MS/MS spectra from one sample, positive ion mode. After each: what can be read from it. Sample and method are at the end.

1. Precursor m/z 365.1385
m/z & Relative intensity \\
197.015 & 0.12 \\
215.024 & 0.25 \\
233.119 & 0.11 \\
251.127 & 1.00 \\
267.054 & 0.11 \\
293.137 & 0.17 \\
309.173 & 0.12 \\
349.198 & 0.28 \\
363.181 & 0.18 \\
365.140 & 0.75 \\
Best ion formula, uncertain: C20H22NaO5+. A better scan would help confirm this. Elutes at 230 s.

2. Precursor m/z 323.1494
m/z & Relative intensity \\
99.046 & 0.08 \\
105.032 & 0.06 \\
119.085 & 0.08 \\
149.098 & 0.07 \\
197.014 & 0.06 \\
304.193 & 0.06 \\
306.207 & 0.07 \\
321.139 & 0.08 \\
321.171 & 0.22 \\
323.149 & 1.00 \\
Unknown. Elutes at 236 s.

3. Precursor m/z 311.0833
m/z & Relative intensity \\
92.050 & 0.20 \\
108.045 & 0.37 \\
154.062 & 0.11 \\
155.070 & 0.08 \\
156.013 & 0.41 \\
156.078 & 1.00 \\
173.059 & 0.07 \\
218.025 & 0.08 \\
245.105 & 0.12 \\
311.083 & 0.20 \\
[M+H]+ of C12H14N4O4S, probably Sulfadimethoxine, COc1cc(NS(=O)(=O)c2ccc(N)cc2)nc(OC)n1. Confidence 0.79. Elutes at 231 s.
Peak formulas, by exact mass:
- 92.050: C6H6N+ (piece *c1ccc(N)cc1)
- 108.045: C6H6NO+
- 154.062: C6H8N3O2+ (piece *Nc1cc(OC)nc(OC)n1)
- 155.070: C8H11O3+
- 156.013: C6H6NO2S+ (piece *S(=O)(=O)c1ccc(N)cc1)
- 156.078: C6H10N3O2+ (piece *Nc1cc(OC)nc(OC)n1)
- 218.025: C6H8N3O4S+ (piece *S(=O)(=O)Nc1cc(OC)nc(OC)n1)
- 245.105: C12H13N4O2+ loss of H2O2S
- 311.083: precursor
Possible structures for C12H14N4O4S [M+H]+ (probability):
- Sulfadimethoxine, COc1cc(NS(=O)(=O)c2ccc(N)cc2)nc(OC)n1, p=79%
- sulphamoprine, COc1cc(OC)nc(NS(=O)(=O)c2ccc(N)cc2)n1, p=9%
- Sulfadoxine, COc1ncnc(NS(=O)(=O)c2ccc(N)cc2)c1OC, p=5%
- not listed, p=7%

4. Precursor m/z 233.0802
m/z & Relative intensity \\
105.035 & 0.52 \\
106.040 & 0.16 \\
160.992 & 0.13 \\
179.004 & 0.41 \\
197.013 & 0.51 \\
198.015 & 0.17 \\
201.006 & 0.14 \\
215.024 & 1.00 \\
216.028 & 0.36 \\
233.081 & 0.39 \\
Ion formula C11H14NaO4+; adduct and structure open. This ion alone may not settle the call. Much of the strong signal is not assigned to this ion. Elutes at 222 s.

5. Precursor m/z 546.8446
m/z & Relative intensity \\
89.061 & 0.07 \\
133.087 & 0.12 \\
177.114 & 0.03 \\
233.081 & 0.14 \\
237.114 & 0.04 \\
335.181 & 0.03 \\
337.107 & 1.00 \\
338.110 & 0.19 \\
By mass alone: 133.087 C6H13O3+, 89.061 C4H9O2+. Elutes at 240 s.

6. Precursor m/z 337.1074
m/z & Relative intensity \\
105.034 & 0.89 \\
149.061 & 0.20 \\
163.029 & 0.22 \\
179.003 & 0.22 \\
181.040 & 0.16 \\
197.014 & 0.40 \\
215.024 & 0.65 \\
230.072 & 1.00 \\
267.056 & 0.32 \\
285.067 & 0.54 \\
Best ion formula, uncertain: C18H18NaO5+. A better scan would help confirm this. Much of the strong signal is not assigned to this ion. Elutes at 223 s.

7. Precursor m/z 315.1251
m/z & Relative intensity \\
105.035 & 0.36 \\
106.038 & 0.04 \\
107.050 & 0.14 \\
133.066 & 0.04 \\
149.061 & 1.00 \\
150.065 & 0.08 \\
Tentatively Diethylene glycol dibenzoate, O=C(OCCOCCOC(=O)c1ccccc1)c1ccccc1 (C18H18O5, [M+H]+). Confidence 0.56. Elutes at 239 s.
Peak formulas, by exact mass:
- 105.035: C7H5O+
- 107.050: C7H7O+
- 149.061: C9H9O2+
Possible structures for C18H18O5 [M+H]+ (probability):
- Diethylene glycol dibenzoate, O=C(OCCOCCOC(=O)c1ccccc1)c1ccccc1, p=56%
- not listed, p=44%

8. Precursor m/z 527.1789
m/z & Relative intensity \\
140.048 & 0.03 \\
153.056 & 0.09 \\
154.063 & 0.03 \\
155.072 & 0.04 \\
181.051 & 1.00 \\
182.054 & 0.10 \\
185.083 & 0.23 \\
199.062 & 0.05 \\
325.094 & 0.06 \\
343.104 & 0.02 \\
Tentatively COc1cc(C(=O)OCC2OC(Oc3cc(OC)c(OC)c(OC)c3)C(O)C(O)C2O)cc(OC)c1O or a related isomer (C24H30O13, [M+H]+). Confidence 0.53. Elutes at 224 s.
Peak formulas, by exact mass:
- 153.056: C8H9O3+
- 181.051: C9H9O4+
- 185.083: C9H13O4+
- 199.062: C9H11O5+
- 325.094: C15H17O8+
Possible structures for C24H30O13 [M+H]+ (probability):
- COc1cc(C(=O)OCC2OC(Oc3cc(OC)c(OC)c(OC)c3)C(O)C(O)C2O)cc(OC)c1O, p=12%
- COc1cc(OC)c(OC2OC(COC(=O)c3cc(OC)c(O)c(OC)c3)C(O)C(O)C2O)c(OC)c1 (in silico), p=4%
- not listed, p=84%

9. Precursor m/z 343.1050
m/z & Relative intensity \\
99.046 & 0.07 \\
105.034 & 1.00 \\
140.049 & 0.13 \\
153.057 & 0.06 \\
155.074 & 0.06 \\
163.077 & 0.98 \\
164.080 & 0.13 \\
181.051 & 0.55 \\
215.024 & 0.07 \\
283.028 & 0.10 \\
C15H19O9+; most likely C15H20O10 as [M+H-H2O]+. No structure assigned. A better scan would help confirm this. Confidence 0.74. Elutes at 225 s.
Peak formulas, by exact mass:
- 105.034: C7H5O+
- 163.077: C10H11O2+
- 181.051: C9H9O4+
Possible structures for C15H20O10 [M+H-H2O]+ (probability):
- COc1cc(C(=O)OCC2OC(O)C(O)C(O)C2O)cc(OC)c1O, p=24%
- Benzoic acid + 1O, 2MeO, O-Hex, COc1cc(C(=O)OC2OC(CO)C(O)C(O)C2O)cc(OC)c1O, p=7%
- COc1cc(C(=O)OC2C(O)OC(CO)C(O)C2O)cc(OC)c1O, p=4%
- COc1cc(C(=O)OC2C(O)C(O)OC(CO)C2O)cc(OC)c1O (in silico), p=3%
- not listed, p=62%

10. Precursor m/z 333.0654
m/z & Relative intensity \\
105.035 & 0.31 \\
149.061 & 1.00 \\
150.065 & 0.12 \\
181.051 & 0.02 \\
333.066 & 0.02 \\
Tentatively Sulfadimethoxine, COc1cc(NS(=O)(=O)c2ccc(N)cc2)nc(OC)n1 (C12H14N4O4S, [M+Na]+). This ion alone may not settle the call. Confidence 0.62. Elutes at 233 s.
Peak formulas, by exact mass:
- 105.035: C7H5O+
- 149.061: C9H9O2+
- 333.066: precursor

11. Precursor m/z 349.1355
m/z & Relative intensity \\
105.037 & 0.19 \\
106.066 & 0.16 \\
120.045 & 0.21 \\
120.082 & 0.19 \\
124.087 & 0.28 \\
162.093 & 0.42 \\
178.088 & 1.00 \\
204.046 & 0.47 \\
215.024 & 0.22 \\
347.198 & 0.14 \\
C16H21N4O3S+; most likely C16H20N4O3S as [M+H]+. No structure assigned. A better scan would help confirm this. Confidence 0.80. Elutes at 227 s.
Peak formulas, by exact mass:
- 105.037: C4H9OS+
- 106.066: C7H8N+
- 120.045: C7H6NO+
- 120.082: C8H10N+
- 124.087: C6H10N3+
- 162.093: C10H12NO+
- 178.088: C10H12NO2+
- 215.024: C6H7N4O3S+

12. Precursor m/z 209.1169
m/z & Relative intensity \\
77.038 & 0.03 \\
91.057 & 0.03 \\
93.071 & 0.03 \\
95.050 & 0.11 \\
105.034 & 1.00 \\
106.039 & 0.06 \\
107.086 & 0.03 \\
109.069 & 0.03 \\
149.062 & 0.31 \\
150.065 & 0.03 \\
C12H17O3+; most likely C12H16O3 as [M+H]+. No structure assigned. A better scan would help confirm this. Confidence 0.80. Elutes at 241 s.
Peak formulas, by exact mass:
- 95.050: C6H7O+
- 105.034: C7H5O+
Possible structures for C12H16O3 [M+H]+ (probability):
- 2-propoxyethyl benzoate, CCCOCCOC(=O)c1ccccc1, p=24%
- 2-propan-2-yloxyethyl benzoate, CC(C)OCCOC(=O)c1ccccc1, p=6%
- not listed, p=70%

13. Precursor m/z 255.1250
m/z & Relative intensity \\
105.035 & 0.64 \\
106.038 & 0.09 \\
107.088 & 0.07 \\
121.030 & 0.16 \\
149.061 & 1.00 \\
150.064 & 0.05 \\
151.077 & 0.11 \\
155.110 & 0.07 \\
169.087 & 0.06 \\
[M+H]+ of C13H18O5, probably 2-[2-(2-hydroxyethoxy)ethoxy]ethyl benzoate, O=C(OCCOCCOCCO)c1ccccc1. Confidence 0.78. Elutes at 235 s.
Peak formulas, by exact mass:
- 105.035: C7H5O+ benzoyl
- 121.030: C7H5O2+ (piece *OC(=O)c1ccccc1)
- 149.061: C9H9O2+ (piece *CCOC(=O)c1ccccc1)
- 151.077: C9H11O2+ (piece *CCOC(=O)c1ccccc1)
- 169.087: C9H13O3+ loss of C4H6O2
Possible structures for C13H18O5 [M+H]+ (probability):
- 2-[2-(2-hydroxyethoxy)ethoxy]ethyl benzoate, O=C(OCCOCCOCCO)c1ccccc1, p=78%
- not listed, p=22%

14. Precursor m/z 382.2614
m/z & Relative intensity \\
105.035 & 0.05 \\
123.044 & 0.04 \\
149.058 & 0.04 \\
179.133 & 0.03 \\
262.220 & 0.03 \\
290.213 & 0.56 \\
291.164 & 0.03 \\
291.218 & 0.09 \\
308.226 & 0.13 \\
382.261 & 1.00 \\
Tentatively 2,3-dihydroxypropyl 4-(11-hydroxyundecylamino)benzoate, O=C(OCC(O)CO)c1ccc(NCCCCCCCCCCCO)cc1 or a related isomer (C21H35NO5, [M+H]+). A better scan would help confirm this. Confidence 0.52. Elutes at 245 s.
Peak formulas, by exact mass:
- 123.044: C7H7O2+
- 290.213: C18H28NO2+ loss of C3H8O3
- 382.261: precursor
Possible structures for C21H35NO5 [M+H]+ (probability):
- 2,3-dihydroxypropyl 4-(11-hydroxyundecylamino)benzoate, O=C(OCC(O)CO)c1ccc(NCCCCCCCCCCCO)cc1, p=52%
- not listed, p=48%

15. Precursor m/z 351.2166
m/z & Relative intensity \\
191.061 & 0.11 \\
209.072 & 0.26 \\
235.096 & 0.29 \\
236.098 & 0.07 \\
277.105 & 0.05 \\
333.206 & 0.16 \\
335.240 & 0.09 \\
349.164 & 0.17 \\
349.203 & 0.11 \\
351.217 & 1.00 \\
Best ion formula, uncertain: C20H31O5+. Elutes at 232 s.

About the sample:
Organism or sample type: Homo sapiens
Instrument: maXis
Preparation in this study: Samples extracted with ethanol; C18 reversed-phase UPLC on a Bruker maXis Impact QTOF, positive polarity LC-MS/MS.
Clinical group: healthy late preterm infant
Material: oral cavity swab
Method: C18 RP-UPLC maXis Impact positive mode
